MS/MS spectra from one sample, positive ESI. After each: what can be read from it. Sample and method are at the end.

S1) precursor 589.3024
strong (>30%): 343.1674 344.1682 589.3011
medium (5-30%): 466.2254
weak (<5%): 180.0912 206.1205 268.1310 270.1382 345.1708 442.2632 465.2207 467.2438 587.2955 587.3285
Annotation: Tentatively C=CC1=C(C)C(CC2=NC(=Cc3[nH]c(CC4NC(=O)C(C)=C4CC)c(C)c3CCC(=O)O)C(CCC(=O)O)=C2C)NC1=O (C33H40N4O6, [M+H]+). Class: Tetrapyrroles and derivatives. A better scan would help confirm this. Eluted at 4.0 min.
Possible structures for C33H40N4O6 [M+H]+ (probability): C=CC1=C(C)C(CC2=NC(=Cc3[nH]c(CC4NC(=O)C(C)=C4CC)c(C)c3CCC(=O)O)C(CCC(=O)O)=C2C)NC1=O 0.54 | something else 0.46

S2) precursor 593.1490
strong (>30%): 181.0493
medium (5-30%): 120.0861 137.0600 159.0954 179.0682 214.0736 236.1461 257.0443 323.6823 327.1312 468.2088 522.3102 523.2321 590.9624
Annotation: Ion formula probably C27H29O15+. A better scan would help confirm this. Eluted at 3.4 min.

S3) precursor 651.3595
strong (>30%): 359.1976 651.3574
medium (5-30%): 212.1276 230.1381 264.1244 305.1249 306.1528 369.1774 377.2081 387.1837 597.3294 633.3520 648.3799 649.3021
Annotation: Precursor loses H2O to 633.3520, 3 H2O to 597.3294. No formula scored well. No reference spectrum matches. Eluted at 3.5 min.

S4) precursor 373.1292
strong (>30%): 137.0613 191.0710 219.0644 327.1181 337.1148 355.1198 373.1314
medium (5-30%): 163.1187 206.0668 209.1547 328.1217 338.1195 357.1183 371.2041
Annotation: Precursor loses H2O to 355.1198. Fragments: 355.1198 C20H19O6+, 219.0644 C12H11O4+. Ion formula probably C20H21O7+. Much of the strong signal is not assigned to this ion. Eluted at 3.5 min.

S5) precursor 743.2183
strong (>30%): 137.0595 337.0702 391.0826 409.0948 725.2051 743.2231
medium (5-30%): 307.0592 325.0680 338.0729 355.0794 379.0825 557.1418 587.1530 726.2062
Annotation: Precursor loses H2O to 725.2051. Tentative formulas, best first: C37H35N4O13+, score 0.10. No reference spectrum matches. Eluted at 3.2 min.

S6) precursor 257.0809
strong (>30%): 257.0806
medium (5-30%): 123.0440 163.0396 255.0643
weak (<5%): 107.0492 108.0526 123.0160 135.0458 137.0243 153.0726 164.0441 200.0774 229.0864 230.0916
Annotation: Precursor loses CO to 229.0864. Fragments: 229.0864 C14H13O3+, 163.0396 C9H7O3+, 137.0243 C7H5O3+, 123.0440 C7H7O2+. Likely Dihydrodaidzein, O=C1c2ccc(O)cc2OCC1c1ccc(O)cc1 (C15H12O4, [M+H]+). Eluted at 3.6 min.
Possible structures for C15H12O4 [M+H]+ (probability): Dihydrodaidzein, O=C1c2ccc(O)cc2OCC1c1ccc(O)cc1 0.82 | 4,6-dihydroxy-2-(4-hydroxyphenyl)-2,3-dihydroinden-1-one, O=C1c2cc(O)cc(O)c2CC1c1ccc(O)cc1 0.03 | something else 0.15

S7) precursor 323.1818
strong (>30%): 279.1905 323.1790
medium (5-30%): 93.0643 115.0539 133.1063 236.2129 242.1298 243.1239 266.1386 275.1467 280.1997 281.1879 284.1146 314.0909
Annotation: Precursor loses CO2 to 279.1905. Small ions: 115.0539 C9H7+. No formula scored well. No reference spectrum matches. Eluted at 4.2 min.

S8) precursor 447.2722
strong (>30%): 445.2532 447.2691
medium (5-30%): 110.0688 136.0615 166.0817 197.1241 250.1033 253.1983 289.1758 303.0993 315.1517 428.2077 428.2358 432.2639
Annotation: Ion formula probably C24H40NaO6+. A better scan would help confirm this. Eluted at 4.3 min.

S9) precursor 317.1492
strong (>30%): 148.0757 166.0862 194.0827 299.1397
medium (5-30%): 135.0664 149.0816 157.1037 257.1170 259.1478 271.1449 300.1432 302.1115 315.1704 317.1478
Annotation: Precursor loses H2O to 299.1397, CH2O2 to 271.1449. Fragment formulas: 299.1397 C17H19N2O3+, 271.1449 C16H19N2O2+, 257.1170 C16H17O3+, 194.0827 C10H12NO3+, 166.0862 C9H12NO2+, 148.0757 C9H10NO+. C17H21N2O4+; most likely C17H20N2O4 as [M+H]+. No structure assigned. Eluted at 3.5 min.

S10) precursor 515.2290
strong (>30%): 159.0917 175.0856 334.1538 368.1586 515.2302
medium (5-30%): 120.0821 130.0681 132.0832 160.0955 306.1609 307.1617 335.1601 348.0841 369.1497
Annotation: Fragments: 334.1538 C20H20N3O2+, 175.0856 C10H11N2O+. Ion formula probably C29H31N4O5+. Eluted at 3.8 min.
Possible structures for C29H30N4O5 [M+H]+ (probability): NC(Cc1ccccc1)C(=O)NC(Cc1c[nH]c2ccccc12)C(=O)NC(Cc1ccc(O)cc1)C(=O)O 0.37 | NC(Cc1c[nH]c2ccccc12)C(=O)NC(Cc1ccccc1)C(=O)NC(Cc1ccc(O)cc1)C(=O)O 0.10 | something else 0.53

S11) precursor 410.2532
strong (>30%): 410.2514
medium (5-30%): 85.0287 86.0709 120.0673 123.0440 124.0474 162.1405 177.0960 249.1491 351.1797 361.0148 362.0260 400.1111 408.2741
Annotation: Precursor loses C3H9N to 351.1797. Assigned ions: 351.1797 C19H27O6+, 249.1491 C15H21O3+, 123.0440 C7H7O2+, 85.0287 C4H5O2+. Ion formula probably C22H36NO6+. Eluted at 3.9 min.

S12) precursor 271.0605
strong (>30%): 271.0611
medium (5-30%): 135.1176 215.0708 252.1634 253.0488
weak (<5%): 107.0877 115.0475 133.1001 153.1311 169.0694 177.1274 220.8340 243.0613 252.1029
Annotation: Precursor loses H2O to 253.0488. Fragments: 253.0488 C15H9O4+, 215.0708 C13H11O3+. The ion is C15H11O5+. Eluted at 3.2 min.

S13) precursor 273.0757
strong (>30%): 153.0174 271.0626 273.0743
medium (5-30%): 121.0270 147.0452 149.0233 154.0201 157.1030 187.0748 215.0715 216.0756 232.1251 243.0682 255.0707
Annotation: Precursor loses C3H2O3 to 187.0748. The ion is C15H13O5+. A better scan would help confirm this. Eluted at 4.2 min.

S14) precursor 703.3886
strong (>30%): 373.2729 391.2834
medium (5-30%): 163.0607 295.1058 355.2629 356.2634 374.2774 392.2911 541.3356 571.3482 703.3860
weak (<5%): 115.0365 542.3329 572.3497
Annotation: Precursor loses C6H10O5 to 541.3356. Main product ions: 391.2834 C24H39O4+, 373.2729 C24H37O3+, 355.2629 C24H35O2+. C35H59O14+; most likely C35H58O14 as [M+H]+. No structure assigned. Eluted at 4.5 min.

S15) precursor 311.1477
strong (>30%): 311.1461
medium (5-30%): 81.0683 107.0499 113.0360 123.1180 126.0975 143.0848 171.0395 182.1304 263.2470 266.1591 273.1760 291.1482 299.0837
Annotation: Ion formula probably C14H24NaO6+. Another ion of the same compound would help confirm this. Eluted at 3.2 min.

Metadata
Species: Mus musculus
Mass spectrometer: maXis
Study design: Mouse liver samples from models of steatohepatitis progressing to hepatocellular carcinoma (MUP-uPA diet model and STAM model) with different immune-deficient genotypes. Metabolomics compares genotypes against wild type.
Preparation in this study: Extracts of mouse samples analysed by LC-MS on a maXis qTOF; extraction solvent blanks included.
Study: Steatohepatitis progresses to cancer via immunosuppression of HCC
Keywords: HCC, NAFLD, NASH
MassIVE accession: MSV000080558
